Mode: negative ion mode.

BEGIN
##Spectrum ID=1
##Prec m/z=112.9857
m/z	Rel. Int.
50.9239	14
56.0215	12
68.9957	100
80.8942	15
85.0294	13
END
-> [M-H]- of C2HF3O2; best candidate, uncertain: Trifluoroacetic acid, O=C(O)C(F)(F)F. Likely class: Carboxylic acids and derivatives. Confidence 0.53. Eluted at 392 s. Collision energy 40.
Assigned peaks: m/z 68.9957 CF3- loss of CO2
Chance of each structure for C2HF3O2 [M-H]-: Trifluoroacetic acid, O=C(O)C(F)(F)F 53%; 2,2-difluoro-2-hydroxyacetyl fluoride, O=C(F)C(O)(F)F 11%; 3,3,4-trifluorodioxetane, FC1OOC1(F)F 5%; something else 31%

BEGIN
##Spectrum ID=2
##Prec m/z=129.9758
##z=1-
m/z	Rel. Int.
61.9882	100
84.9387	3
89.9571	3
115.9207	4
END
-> Reads as inorganic or metal-containing ion. This scan alone may not settle the call. Confidence 0.78. Eluted at 395 s. Collision energy 40.

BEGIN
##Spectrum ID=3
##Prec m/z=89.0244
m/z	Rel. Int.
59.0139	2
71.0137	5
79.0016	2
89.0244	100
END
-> C3H5O3-; most likely C3H6O3 as [M-H]-. No structure assigned. Confidence 0.90. Eluted at 398 s. Collision energy 40.
Assigned peaks: m/z 59.0139 C2H3O2- loss of CH2O; m/z 71.0137 C3H3O2- loss of H2O; m/z 89.0244 C3H5O3- (precursor)
Chance of each structure for C3H6O3 [M-H]-: 2-(hydroxymethyl)oxiran-2-ol, OCC1(O)CO1 23%; Dihydroxyacetone, O=C(CO)CO 13%; prop-1-ene-1,1,3-triol, OCC=C(O)O (in silico) 3%; something else 61%

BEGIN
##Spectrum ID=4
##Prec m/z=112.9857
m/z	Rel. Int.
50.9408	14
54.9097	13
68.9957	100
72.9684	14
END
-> [M-H]- of C2HF3O2; best candidate, uncertain: Trifluoroacetic acid, O=C(O)C(F)(F)F. Likely class: Carboxylic acids and derivatives. Confidence 0.53. Eluted at 399 s. Collision energy 40.
Assigned peaks: m/z 68.9957 CF3- loss of CO2
Chance of each structure for C2HF3O2 [M-H]-: Trifluoroacetic acid, O=C(O)C(F)(F)F 53%; 2,2-difluoro-2-hydroxyacetyl fluoride, O=C(F)C(O)(F)F 11%; 3,3,4-trifluorodioxetane, FC1OOC1(F)F 4%; something else 32%

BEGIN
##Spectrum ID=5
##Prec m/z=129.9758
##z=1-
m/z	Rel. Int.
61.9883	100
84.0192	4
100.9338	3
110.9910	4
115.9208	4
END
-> Reads as inorganic or metal-containing ion. This scan alone may not settle the call. Confidence 0.78. Eluted at 399 s. Collision energy 40.

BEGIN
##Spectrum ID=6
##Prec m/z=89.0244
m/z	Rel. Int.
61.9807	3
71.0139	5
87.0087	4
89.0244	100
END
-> C3H5O3-; most likely C3H6O3 as [M-H]-. No structure assigned. Eluted at 401 s. Collision energy 40.

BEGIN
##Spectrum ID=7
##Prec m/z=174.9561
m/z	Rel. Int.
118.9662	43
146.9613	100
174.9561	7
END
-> Reads as inorganic or metal-containing ion. This scan alone may not settle the call. Confidence 0.77. Eluted at 401 s. Collision energy 40.

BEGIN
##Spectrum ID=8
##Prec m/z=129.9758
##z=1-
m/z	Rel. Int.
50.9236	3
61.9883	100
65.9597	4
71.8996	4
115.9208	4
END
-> Reads as inorganic or metal-containing ion. This scan alone may not settle the call. Confidence 0.78. Eluted at 406 s. Collision energy 40.

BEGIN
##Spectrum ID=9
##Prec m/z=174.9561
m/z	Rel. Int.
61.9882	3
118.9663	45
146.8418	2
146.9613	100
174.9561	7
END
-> Reads as calcium adduct ion (CaC3H3O6-). Confidence 0.89. Eluted at 408 s. Collision energy 40.

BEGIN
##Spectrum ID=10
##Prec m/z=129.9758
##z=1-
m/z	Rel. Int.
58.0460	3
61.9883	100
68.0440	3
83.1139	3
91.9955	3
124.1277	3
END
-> Reads as inorganic or metal-containing ion. This scan alone may not settle the call. Confidence 0.78. Eluted at 410 s. Collision energy 40.

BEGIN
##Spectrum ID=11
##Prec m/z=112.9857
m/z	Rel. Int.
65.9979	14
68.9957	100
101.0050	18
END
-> [M-H]- of C2HF3O2; best candidate, uncertain: Trifluoroacetic acid, O=C(O)C(F)(F)F. Likely class: Carboxylic acids and derivatives. Confidence 0.53. Eluted at 412 s. Collision energy 40.
Assigned peaks: m/z 68.9957 CF3- loss of CO2
Chance of each structure for C2HF3O2 [M-H]-: Trifluoroacetic acid, O=C(O)C(F)(F)F 53%; 2,2-difluoro-2-hydroxyacetyl fluoride, O=C(F)C(O)(F)F 12%; 3,3,4-trifluorodioxetane, FC1OOC1(F)F 4%; something else 31%

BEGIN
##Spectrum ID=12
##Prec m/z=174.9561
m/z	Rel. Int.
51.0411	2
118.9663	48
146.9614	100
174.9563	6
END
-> Reads as inorganic or metal-containing ion. This scan alone may not settle the call. Confidence 0.75. Eluted at 415 s. Collision energy 40.

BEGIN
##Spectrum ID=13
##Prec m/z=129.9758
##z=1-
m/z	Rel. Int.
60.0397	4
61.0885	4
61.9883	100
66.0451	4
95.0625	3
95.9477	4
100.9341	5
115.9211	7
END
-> Reads as inorganic or metal-containing ion. This scan alone may not settle the call. Confidence 0.78. Eluted at 416 s. Collision energy 40.

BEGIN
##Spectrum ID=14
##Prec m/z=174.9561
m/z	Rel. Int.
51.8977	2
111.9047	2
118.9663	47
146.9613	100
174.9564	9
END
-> Reads as inorganic or metal-containing ion. This scan alone may not settle the call. Confidence 0.75. Eluted at 419 s. Collision energy 40.

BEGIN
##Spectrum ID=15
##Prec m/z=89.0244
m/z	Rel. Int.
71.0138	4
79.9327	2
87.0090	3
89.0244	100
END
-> C3H5O3-; most likely C3H6O3 as [M-H]-. No structure assigned. Eluted at 421 s. Collision energy 40.

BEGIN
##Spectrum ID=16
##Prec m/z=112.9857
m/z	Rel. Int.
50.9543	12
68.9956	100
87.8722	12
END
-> [M-H]- of C2HF3O2; best candidate, uncertain: Trifluoroacetic acid, O=C(O)C(F)(F)F. Likely class: Carboxylic acids and derivatives. Confidence 0.54. Eluted at 422 s. Collision energy 40.
Assigned peaks: m/z 68.9956 CF3- loss of CO2
Chance of each structure for C2HF3O2 [M-H]-: Trifluoroacetic acid, O=C(O)C(F)(F)F 54%; 2,2-difluoro-2-hydroxyacetyl fluoride, O=C(F)C(O)(F)F 10%; 3,3,4-trifluorodioxetane, FC1OOC1(F)F 4%; something else 32%

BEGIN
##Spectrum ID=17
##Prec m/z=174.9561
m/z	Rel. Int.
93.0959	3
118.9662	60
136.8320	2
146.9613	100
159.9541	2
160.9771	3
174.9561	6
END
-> Reads as inorganic or metal-containing ion. This scan alone may not settle the call. Confidence 0.76. Eluted at 422 s. Collision energy 40.

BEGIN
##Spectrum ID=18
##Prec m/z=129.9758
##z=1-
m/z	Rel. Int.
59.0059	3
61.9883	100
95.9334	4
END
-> Reads as inorganic or metal-containing ion. This scan alone may not settle the call. Confidence 0.78. Eluted at 424 s. Collision energy 40.

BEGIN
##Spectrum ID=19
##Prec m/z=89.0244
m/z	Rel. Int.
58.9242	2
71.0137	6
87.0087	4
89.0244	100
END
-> C3H5O3-; most likely C3H6O3 as [M-H]-. No structure assigned. Eluted at 424 s. Collision energy 40.

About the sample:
Sample origin: Mus musculus
MS platform: Thermo Q Exactive HF hybrid Orbitrap
Preparation in this study: Tissue homogenized in methanol-acetonitrile-water, freeze-dried, redissolved in 50% methanol; UPLC BEH C18 with Q Exactive HF, positive and negative mode, DDA MS1 120,000 resolution, m/z 70-1050.
Method: negative mode, BEH C18
Material: brown adipose tissue
Genotype: wild type
Time: 2 days
Treatment: room temperature control 23 C
Data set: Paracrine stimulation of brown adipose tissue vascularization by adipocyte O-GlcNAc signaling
